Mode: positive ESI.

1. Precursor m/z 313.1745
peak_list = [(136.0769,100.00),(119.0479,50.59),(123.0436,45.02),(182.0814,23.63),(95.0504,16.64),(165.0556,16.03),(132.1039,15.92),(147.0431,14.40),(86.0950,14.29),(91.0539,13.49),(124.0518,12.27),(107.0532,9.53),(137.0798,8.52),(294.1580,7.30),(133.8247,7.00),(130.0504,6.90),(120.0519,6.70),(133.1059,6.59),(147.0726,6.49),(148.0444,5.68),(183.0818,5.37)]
By mass alone: 91.0539 C7H7+, 86.0950 C5H12N+. Formula: undetermined. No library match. tR 32 s.

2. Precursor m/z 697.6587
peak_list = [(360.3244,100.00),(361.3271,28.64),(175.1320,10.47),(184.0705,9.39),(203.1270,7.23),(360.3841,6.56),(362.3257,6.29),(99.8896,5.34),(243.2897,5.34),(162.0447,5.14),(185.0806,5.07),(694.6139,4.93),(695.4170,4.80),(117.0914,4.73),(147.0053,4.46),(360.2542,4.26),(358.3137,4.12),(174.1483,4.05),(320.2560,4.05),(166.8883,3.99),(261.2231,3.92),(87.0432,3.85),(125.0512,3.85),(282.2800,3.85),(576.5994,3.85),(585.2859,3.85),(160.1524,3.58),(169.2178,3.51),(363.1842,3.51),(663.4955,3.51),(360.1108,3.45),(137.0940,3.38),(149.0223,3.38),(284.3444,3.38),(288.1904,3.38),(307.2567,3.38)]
Tentative composition C44H86N2NaO2+. This ion alone may not settle the call. Confidence 0.76. tR 595 s.
Assigned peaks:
  117.0914 C6H13O2+
  174.1483 C9H20NO2+

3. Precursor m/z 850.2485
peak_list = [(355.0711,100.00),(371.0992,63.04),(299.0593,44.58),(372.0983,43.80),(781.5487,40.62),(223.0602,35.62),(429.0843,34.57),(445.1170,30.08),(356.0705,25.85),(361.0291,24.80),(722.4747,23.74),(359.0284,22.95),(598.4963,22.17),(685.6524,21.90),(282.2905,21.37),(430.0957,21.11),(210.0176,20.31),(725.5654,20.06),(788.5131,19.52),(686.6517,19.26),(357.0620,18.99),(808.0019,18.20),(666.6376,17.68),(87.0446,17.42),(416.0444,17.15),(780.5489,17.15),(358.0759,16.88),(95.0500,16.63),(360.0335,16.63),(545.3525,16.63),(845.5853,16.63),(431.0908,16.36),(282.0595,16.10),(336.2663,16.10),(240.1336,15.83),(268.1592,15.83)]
By mass alone: 95.0500 C6H7O+, 87.0446 C4H7O2+. Formula: undetermined. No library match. tR 681 s.

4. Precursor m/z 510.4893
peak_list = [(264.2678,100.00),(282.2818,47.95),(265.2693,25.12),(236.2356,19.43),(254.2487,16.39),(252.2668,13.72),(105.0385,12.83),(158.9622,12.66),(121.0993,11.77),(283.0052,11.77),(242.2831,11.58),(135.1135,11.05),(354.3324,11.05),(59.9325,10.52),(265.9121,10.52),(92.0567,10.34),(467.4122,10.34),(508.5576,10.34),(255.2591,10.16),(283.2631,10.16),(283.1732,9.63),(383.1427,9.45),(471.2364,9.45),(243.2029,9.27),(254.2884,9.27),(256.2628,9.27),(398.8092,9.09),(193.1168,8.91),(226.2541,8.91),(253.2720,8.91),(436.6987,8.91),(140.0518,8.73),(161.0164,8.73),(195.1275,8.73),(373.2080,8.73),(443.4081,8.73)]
Probably Cer 32:1;O2, C32H63NO3, as [M+H]+. Confidence 0.74. tR 683 s.
Assigned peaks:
  121.0993 C9H13+
  226.2541 C15H32N+
  236.2356 C16H30N+
  242.2831 C16H36N+
  252.2668 C17H34N+
  254.2487 C16H32NO+
  256.2628 C16H34NO+
  264.2678 C18H34N+
  283.2631 C18H35O2+
  354.3324 C22H44NO2+

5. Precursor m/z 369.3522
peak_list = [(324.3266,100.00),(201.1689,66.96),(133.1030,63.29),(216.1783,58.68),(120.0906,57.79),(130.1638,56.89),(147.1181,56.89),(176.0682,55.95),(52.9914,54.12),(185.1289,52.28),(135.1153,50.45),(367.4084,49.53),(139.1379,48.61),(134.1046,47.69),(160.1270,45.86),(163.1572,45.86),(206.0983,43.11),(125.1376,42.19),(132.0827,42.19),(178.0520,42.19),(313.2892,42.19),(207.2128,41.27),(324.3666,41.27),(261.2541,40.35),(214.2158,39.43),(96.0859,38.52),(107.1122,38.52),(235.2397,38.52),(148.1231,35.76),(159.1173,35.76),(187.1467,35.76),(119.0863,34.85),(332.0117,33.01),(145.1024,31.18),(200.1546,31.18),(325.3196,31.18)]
Tentative composition C27H45+. A better scan would help confirm this. Much of the strong signal is not assigned to this ion. tR 711 s.

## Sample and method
Source given for the study: Homo sapiens
MS platform: maXis
Preparation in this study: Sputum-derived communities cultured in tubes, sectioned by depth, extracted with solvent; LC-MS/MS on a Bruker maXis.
Treatment: untreated
Material: sputum culture section
Title: 3D WinCF Tubes
